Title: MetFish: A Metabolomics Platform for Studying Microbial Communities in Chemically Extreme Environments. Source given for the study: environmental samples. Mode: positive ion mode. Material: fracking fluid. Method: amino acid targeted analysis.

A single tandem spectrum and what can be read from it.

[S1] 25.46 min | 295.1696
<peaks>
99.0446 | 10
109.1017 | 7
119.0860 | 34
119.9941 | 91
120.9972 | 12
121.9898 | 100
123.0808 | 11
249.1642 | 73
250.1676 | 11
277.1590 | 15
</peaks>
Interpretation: Tentative composition C20H23O2+. Some main peaks are unassigned, so the spectrum may be mixed.
